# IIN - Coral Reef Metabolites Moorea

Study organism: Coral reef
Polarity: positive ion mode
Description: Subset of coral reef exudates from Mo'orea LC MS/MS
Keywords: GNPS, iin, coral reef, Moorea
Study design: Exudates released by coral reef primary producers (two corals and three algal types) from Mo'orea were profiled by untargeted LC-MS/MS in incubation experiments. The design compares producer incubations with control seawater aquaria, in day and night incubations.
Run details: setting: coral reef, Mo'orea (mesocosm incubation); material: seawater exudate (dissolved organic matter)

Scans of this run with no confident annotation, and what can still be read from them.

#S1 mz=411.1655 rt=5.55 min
115.0755 , 0.27 <C6H11O2+>
116.1071 , 1.00
159.0806 , 0.12 <C11H11O+>
171.1489 , 0.13
173.0961 , 0.12 <C12H13O+>
185.0964 , 0.14 <C13H13O+>
199.1121 , 0.16 <C14H15O+>
213.0918 , 0.17 <C14H13O2+ loss of C6H14O7>
215.1077 , 0.14 <C14H15O2+ loss of C6H12O7>
227.1073 , 0.19 <C15H15O2+ loss of C5H12O7>
231.1018 , 0.15 <C14H15O3+ loss of C6H12O6>
241.0862 , 0.16
241.1230 , 0.18 <C16H17O2+ loss of C4H10O7>
241.1916 , 0.60
245.1171 , 0.21 <C15H17O3+ loss of C5H10O6>
255.1016 , 0.20
259.0961 , 0.15 <C15H15O4+ loss of C5H12O5>
269.1175 , 0.16 <C17H17O3+ loss of C3H10O6>
273.1125 , 0.21 <C16H17O4+ loss of C4H10O5>
283.0968 , 0.14 <C17H15O4+ loss of C3H12O5>
287.1279 , 0.22 <C17H19O4+ loss of C3H8O5>
297.1117 , 0.13 <C18H17O4+ loss of C2H10O5>
301.1075 , 0.18 <C17H17O5+ loss of C3H10O4>
301.1437 , 0.13 <C18H21O4+ loss of C2H6O5>
315.1228 , 0.29 <C18H19O5+ loss of C2H8O4>
329.1390 , 0.15 <C19H21O5+ loss of CH6O4>
333.1339 , 0.25 <C18H21O6+ loss of C2H6O3>
343.1191 , 0.12 <C19H19O6+ loss of CH8O3>
347.1535 , 0.16
351.1501 , 0.15
361.1309 , 0.18
375.1420 , 0.13
379.1465 , 0.27
393.1541 , 0.17 <C20H25O8+ loss of H2O>
394.1494 , 0.13
411.1661 , 0.44 <C20H27O9+ precursor>
Result: Ion C20H27O9+, likely [M+H]+ of C20H26O9; structure open. Estimated probability 0.94.

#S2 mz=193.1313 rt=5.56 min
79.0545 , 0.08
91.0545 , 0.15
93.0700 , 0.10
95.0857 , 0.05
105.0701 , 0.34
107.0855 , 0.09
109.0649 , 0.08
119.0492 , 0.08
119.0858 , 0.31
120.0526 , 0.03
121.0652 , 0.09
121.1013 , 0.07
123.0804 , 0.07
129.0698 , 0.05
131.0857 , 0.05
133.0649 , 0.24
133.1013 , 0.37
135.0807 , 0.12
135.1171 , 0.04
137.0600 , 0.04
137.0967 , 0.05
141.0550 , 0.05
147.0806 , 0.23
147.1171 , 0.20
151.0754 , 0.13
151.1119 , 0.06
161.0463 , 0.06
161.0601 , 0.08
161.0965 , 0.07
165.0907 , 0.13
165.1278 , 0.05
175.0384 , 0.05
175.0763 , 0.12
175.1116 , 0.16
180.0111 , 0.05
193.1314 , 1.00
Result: Ion formula probably C9H18N2NaO+. This ion alone may not settle the call.

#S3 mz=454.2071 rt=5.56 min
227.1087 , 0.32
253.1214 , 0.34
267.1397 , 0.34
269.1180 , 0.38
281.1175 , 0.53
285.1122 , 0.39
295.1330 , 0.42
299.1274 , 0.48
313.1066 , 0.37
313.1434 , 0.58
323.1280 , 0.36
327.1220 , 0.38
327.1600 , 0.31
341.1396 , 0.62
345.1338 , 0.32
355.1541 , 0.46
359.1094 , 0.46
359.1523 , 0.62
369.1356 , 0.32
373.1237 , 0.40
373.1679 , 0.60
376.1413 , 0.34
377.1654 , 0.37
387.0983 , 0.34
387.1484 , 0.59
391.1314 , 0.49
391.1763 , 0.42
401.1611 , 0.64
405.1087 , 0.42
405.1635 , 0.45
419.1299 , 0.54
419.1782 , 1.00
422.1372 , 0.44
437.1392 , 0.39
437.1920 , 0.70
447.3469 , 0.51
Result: Ion formula probably C22H32NO9+. This ion alone may not settle the call.

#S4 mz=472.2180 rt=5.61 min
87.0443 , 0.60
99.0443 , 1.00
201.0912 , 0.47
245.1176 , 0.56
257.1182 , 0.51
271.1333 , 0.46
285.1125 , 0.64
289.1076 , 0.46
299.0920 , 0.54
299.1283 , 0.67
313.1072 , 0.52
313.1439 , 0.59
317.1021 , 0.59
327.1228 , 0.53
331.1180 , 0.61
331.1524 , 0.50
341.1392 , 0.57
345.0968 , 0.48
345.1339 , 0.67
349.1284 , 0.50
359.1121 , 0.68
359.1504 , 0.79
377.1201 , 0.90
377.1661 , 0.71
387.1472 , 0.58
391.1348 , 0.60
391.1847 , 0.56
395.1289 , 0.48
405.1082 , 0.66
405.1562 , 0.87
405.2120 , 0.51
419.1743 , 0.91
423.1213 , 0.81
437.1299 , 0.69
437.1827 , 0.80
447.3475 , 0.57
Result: Ion formula C22H34NO10+; adduct and structure open.

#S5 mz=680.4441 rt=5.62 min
81.0702 , 0.10 <C6H9+>
87.0443 , 0.19 <C4H7O2+>
89.0599 , 1.00 <C4H9O2+>
99.0806 , 0.23 <C6H11O+>
107.0707 , 0.03
113.0964 , 0.03
131.0704 , 0.05 <C6H11O3+>
133.0862 , 0.77 <C6H13O3+>
143.1069 , 0.13 <C8H15O2+>
151.0968 , 0.03
175.0976 , 0.03
177.1125 , 0.17 <C8H17O4+>
187.1333 , 0.08 <C10H19O3+>
221.1398 , 0.02
231.1595 , 0.04
239.1494 , 0.03
283.1756 , 0.03
327.2014 , 0.02
447.3490 , 0.03
663.4173 , 0.08 <C30H63O15+ loss of NH3>
Result: [M+NH4]+ of C30H62O15; a weak lead is OCCOCCOCCOCCOCCOCCOCCCCOCCOCCOCCOCCOCCOCCOCCO or something close to it. Class: Organooxygen compounds. Estimated probability 0.52.
Structure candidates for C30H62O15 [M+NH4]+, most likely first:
0.30 CCOCCOCCOCCOCCOCCOCCOCCOCCOCCOCCOCCOCCOCCOCCO
0.17 OCCOCCOCCOCCOCCOCCOCCCCOCCOCCOCCOCCOCCOCCOCCO
0.53 none of these

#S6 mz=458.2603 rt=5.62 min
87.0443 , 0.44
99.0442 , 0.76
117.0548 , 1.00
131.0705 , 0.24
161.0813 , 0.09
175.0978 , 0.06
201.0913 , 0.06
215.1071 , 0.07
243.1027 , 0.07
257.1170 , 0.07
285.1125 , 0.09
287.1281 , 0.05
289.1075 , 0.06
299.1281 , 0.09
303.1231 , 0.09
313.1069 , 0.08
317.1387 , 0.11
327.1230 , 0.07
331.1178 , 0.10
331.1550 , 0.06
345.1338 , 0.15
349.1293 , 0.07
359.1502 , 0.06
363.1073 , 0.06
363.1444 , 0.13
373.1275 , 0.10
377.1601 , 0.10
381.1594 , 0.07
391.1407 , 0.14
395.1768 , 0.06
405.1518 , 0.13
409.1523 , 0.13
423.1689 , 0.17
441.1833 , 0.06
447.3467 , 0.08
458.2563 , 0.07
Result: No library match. Ranked ion formulas (unconfirmed): C19H40NO11+, score 0.19. Small ions: 161.0813 C7H13O4+, 131.0705 C6H11O3+, 117.0548 C5H9O3+, 99.0442 C5H7O2+, 87.0443 C4H7O2+.

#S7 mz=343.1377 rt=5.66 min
83.0857 , 0.05 <C6H11+>
107.0857 , 0.05 <C8H11+>
119.0856 , 0.04 <C9H11+>
133.1010 , 0.04 <C10H13+>
135.0805 , 0.05 <C9H11O+>
145.1014 , 0.05 <C11H13+ loss of C3H11NaO8>
159.0804 , 0.05 <C11H11O+ loss of C3H13NaO7>
159.1167 , 0.04 <C12H15+ loss of C2H9NaO8>
161.0965 , 0.05 <C11H13O+ loss of C3H11NaO7>
163.0754 , 0.06 <C10H11O2+ loss of C4H13NaO6>
165.0910 , 0.05 <C10H13O2+ loss of C4H11NaO6>
173.0960 , 0.04 <C12H13O+ loss of C2H11NaO7>
177.0912 , 0.07 <C11H13O2+ loss of C3H11NaO6>
187.0757 , 0.04 <C12H11O2+ loss of C2H13NaO6>
187.1119 , 0.06 <C13H15O+ loss of CH9NaO7>
191.0708 , 0.05 <C11H11O3+ loss of C3H13NaO5>
191.1072 , 0.07 <C12H15O2+ loss of C2H9NaO6>
193.0861 , 0.04 <C11H13O3+ loss of C3H11NaO5>
203.1432 , 0.04
205.0866 , 0.10 <C12H13O3+ loss of C2H11NaO5>
205.1226 , 0.13 <C13H17O2+ loss of CH7NaO6>
219.1018 , 0.07 <C13H15O3+ loss of CH9NaO5>
233.0817 , 0.06 <C13H13O4+ loss of CH11NaO4>
233.1172 , 0.10
247.0960 , 0.07 <C14H15O4+ loss of H9NaO4>
247.1333 , 0.05
251.0889 , 0.04 <C11H16NaO5+ loss of C3H8O3>
251.1287 , 0.06 <C14H19O4+ loss of H5NaO4>
261.1842 , 0.04
265.1053 , 0.07 <C12H18NaO5+ loss of C2H6O3>
279.1181 , 0.04
283.1140 , 0.04
287.0742 , 0.04 <C10H16NaO8+ loss of C4H8>
293.1004 , 0.06
307.1886 , 0.04
343.1352 , 1.00 <C14H24NaO8+ precursor>
Result: Ion formula probably C14H24NaO8+. This scan alone may not settle the call. Estimated probability 0.52.

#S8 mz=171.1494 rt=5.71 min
81.0701 , 0.07 <C6H9+ loss of C3H10N2O>
83.0858 , 0.14 <C6H11+ loss of C3H8N2O>
87.0265 , 0.04
89.0711 , 0.73 <C3H9N2O+ loss of C6H10>
93.0700 , 0.03 <C7H9+ loss of C2H10N2O>
95.0856 , 0.09 <C7H11+ loss of C2H8N2O>
97.0649 , 0.03
101.0422 , 0.05
107.0857 , 0.02
111.0443 , 0.04
111.0806 , 0.04 <C7H11O+ loss of C2H8N2>
115.0580 , 0.14
125.0965 , 0.02
129.0735 , 0.05
137.1328 , 0.02
143.0495 , 0.02
153.0912 , 0.02
154.0946 , 0.02
171.1495 , 1.00 <C9H19N2O+ precursor>
Result: Ion C9H19N2O+, likely [M+H]+ of C9H18N2O; structure open. Estimated probability 0.87.
Structure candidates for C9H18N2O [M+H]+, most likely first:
0.17 3-Cyclohexyl-1,1-dimethylurea, CN(C)C(=O)NC1CCCCC1
0.05 1-Cyclohexyl-3-ethylurea, CCNC(=O)NC1CCCCC1
0.78 none of these

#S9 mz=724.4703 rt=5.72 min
81.0702 , 0.06 <C6H9+>
87.0443 , 0.18 <C4H7O2+>
89.0599 , 1.00 <C4H9O2+>
99.0806 , 0.19 <C6H11O+>
107.0705 , 0.03
113.0962 , 0.03
131.0706 , 0.06 <C6H11O3+>
133.0862 , 0.73 <C6H13O3+>
143.1070 , 0.07 <C8H15O2+>
175.0967 , 0.04
177.1125 , 0.19 <C8H17O4+>
187.1332 , 0.05 <C10H19O3+>
209.2019 , 0.02
221.1380 , 0.03
231.1600 , 0.03
239.1498 , 0.03
283.1755 , 0.04
327.2034 , 0.03
447.3477 , 0.03
707.4426 , 0.07 <C32H67O16+ loss of NH3>
Result: Ion formula probably C32H70NO16+. Estimated probability 0.59.
Structure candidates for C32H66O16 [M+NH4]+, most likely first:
0.11 OCCOCCOCCOCCOCCOCCOCCOCCCCOCCOCCOCCOCCOCCOCCOCCO (in silico)
0.04 CCOCCOCCOCCOCCOCCOCCOCCOCCOCCOCCOCCOCCOCCOCCOCCO
0.85 none of these

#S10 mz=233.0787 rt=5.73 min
79.0546 , 0.10 <C6H7+ loss of C5H7NaO4>
81.0701 , 0.08 <C6H9+ loss of C5H5NaO4>
91.0545 , 0.07 <C7H7+ loss of C4H7NaO4>
93.0700 , 0.17 <C7H9+ loss of C4H5NaO4>
95.0857 , 0.13 <C7H11+ loss of C4H3NaO4>
105.0702 , 0.12 <C8H9+ loss of C3H5NaO4>
107.0857 , 0.18 <C8H11+ loss of C3H3NaO4>
111.0441 , 0.09 <C6H7O2+ loss of C5H7NaO2>
115.0754 , 0.06 <C6H11O2+ loss of C5H3NaO2>
117.0698 , 0.07 <C9H9+ loss of C2H5NaO4>
119.0856 , 0.14 <C9H11+ loss of C2H3NaO4>
123.0807 , 0.36 <C8H11O+ loss of C3H3NaO3>
131.0862 , 0.10 <C10H11+ loss of CH3NaO4>
135.1170 , 0.29
137.0963 , 0.09 <C9H13O+ loss of C2HNaO3>
145.0646 , 0.08 <C10H9O+ loss of CH5NaO3>
145.1013 , 0.17
147.0804 , 0.06 <C10H11O+ loss of CH3NaO3>
151.0756 , 0.83 <C9H11O2+ loss of C2H3NaO2>
155.1066 , 0.05
159.0806 , 0.09 <C11H11O+ loss of H3NaO3>
159.1171 , 0.15
161.0808 , 0.07 <C7H13O4+ loss of C4HNa>
165.0909 , 0.07 <C10H13O2+ loss of CHNaO2>
169.1016 , 0.05
173.0597 , 0.08 <C11H9O2+ loss of H5NaO2>
173.0961 , 0.24
173.1328 , 0.07
183.1019 , 0.15
187.1123 , 0.13
191.1064 , 0.07
201.0923 , 0.08
205.0433 , 0.14
205.1221 , 0.06
215.1061 , 0.08
233.0789 , 1.00 <C11H14NaO4+ precursor>
Result: Ion formula probably C11H14NaO4+. Estimated probability 0.50.

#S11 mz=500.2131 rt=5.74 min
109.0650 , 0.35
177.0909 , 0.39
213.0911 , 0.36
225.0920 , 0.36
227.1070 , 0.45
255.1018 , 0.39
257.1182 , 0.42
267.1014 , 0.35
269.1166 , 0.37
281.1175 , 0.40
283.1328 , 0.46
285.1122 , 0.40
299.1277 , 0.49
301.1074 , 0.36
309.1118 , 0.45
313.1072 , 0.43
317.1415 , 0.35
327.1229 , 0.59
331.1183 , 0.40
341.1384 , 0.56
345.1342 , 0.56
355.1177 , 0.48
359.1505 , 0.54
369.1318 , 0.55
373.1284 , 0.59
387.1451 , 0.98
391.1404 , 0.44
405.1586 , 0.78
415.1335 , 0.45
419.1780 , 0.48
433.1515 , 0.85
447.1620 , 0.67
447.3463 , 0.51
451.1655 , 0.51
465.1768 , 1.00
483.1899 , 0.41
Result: Ion formula C23H34NO11+; adduct and structure open.

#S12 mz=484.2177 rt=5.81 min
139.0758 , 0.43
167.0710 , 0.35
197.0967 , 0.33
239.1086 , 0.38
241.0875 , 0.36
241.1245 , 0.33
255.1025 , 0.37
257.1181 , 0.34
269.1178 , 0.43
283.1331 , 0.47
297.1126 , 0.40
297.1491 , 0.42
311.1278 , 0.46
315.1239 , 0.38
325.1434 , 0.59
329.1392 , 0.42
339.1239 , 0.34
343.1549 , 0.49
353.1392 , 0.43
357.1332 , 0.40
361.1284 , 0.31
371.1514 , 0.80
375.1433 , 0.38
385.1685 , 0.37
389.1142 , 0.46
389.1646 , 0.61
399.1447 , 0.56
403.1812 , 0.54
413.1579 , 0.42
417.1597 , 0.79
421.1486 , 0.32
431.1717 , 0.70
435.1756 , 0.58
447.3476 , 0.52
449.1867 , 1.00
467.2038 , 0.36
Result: Ion C23H34NO10+, likely [M+NH4]+ of C23H30O10; structure open.

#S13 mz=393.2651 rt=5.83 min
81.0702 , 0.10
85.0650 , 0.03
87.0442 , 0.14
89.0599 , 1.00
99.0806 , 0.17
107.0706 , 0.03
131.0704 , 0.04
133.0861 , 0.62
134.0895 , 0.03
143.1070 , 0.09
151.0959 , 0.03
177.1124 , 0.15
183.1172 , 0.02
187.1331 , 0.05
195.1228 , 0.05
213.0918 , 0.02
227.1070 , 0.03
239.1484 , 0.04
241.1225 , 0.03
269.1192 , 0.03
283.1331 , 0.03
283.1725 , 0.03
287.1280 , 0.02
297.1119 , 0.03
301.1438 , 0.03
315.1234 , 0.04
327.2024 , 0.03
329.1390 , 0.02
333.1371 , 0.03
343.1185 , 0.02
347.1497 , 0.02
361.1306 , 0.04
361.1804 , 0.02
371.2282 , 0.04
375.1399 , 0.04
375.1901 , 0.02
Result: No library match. Ranked ion formulas (unconfirmed): C23H37O5+, score 0.22. Small ions: 143.1070 C8H15O2+, 133.0861 C6H13O3+, 99.0806 C6H11O+, 89.0599 C4H9O2+, 87.0442 C4H7O2+, 81.0702 C6H9+.

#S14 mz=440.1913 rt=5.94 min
99.0442 , 0.25 <C5H7O2+>
151.0750 , 0.22 <C9H11O2+>
215.1079 , 0.23
225.0922 , 0.24
229.1226 , 0.24 <C15H17O2+>
239.1076 , 0.33 <C16H15O2+>
241.1229 , 0.26 <C16H17O2+ loss of C5H13NO7>
257.1177 , 0.37 <C16H17O3+ loss of C5H13NO6>
267.1020 , 0.22
271.1332 , 0.28 <C17H19O3+ loss of C4H11NO6>
281.1174 , 0.24 <C18H17O3+ loss of C3H13NO6>
285.1122 , 0.36
299.1277 , 0.47 <C18H19O4+ loss of C3H11NO5>
303.1225 , 0.24 <C17H19O5+ loss of C4H11NO4>
313.1071 , 0.31 <C18H17O5+ loss of C3H13NO4>
313.1437 , 0.25 <C19H21O4+ loss of C2H9NO5>
317.1389 , 0.29 <C18H21O5+ loss of C3H9NO4>
327.1227 , 0.44 <C19H19O5+ loss of C2H11NO4>
330.1366 , 0.22
331.1176 , 0.34 <C18H19O6+ loss of C3H11NO3>
331.1545 , 0.24 <C19H23O5+ loss of C2H7NO4>
345.1337 , 0.65 <C19H21O6+ loss of C2H9NO3>
355.1183 , 0.26 <C20H19O6+ loss of CH11NO3>
359.1488 , 0.46 <C20H23O6+ loss of CH7NO3>
363.1453 , 0.37 <C19H23O7+ loss of C2H7NO2>
373.1285 , 0.47 <C20H21O7+ loss of CH9NO2>
377.1600 , 0.45 <C20H25O7+ loss of CH5NO2>
387.1387 , 0.38
387.1881 , 0.29 <C18H29NO8+•>
390.1603 , 0.25
391.1387 , 0.56 <C20H23O8+ loss of CH7NO>
405.1521 , 1.00
405.1940 , 0.25
408.1686 , 0.34
423.1649 , 0.65 <C21H27O9+ loss of NH3>
440.1913 , 0.35 <C21H30NO9+ precursor>
Result: Ion formula C21H30NO9+; adduct and structure open. Estimated probability 1.00.

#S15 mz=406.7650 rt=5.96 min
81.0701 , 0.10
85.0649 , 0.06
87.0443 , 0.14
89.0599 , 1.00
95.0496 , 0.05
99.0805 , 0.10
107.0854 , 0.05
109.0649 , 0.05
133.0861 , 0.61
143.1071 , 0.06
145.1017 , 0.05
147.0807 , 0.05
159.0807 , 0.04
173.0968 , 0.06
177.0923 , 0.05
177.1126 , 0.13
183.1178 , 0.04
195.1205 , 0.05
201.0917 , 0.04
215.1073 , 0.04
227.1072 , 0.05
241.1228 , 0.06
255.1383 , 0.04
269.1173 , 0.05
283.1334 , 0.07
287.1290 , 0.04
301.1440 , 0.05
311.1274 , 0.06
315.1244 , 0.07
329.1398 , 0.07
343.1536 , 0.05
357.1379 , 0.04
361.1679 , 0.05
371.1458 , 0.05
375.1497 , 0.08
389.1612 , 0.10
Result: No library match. No formula scored well. Small ions: 143.1071 C8H15O2+, 133.0861 C6H13O3+, 99.0805 C6H11O+, 95.0496 C6H7O+, 89.0599 C4H9O2+, 87.0443 C4H7O2+, 85.0649 C5H9O+, 81.0701 C6H9+.

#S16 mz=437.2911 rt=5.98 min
81.0702 , 0.07 <C6H9+>
85.0650 , 0.03
87.0443 , 0.16 <C4H7O2+>
89.0599 , 1.00
99.0806 , 0.12 <C6H11O+>
109.0649 , 0.03
131.0703 , 0.03
133.0861 , 0.61
143.1072 , 0.04 <C8H15O2+>
159.0807 , 0.03
177.1124 , 0.17
183.1174 , 0.03
195.1208 , 0.03
201.0922 , 0.03
221.1380 , 0.03
227.1068 , 0.04
239.1069 , 0.03
253.1226 , 0.04
257.1171 , 0.03
271.1338 , 0.03
281.1181 , 0.03
283.1739 , 0.04
285.1138 , 0.03
295.1330 , 0.03
299.1295 , 0.04
313.1439 , 0.03
327.1214 , 0.03
327.1977 , 0.04
341.1401 , 0.03
359.1513 , 0.04
371.2276 , 0.03
377.1655 , 0.03
387.1468 , 0.03
401.1562 , 0.03
405.1622 , 0.05
419.1723 , 0.04
Result: Ion formula probably C25H41O6+. Estimated probability 0.66.
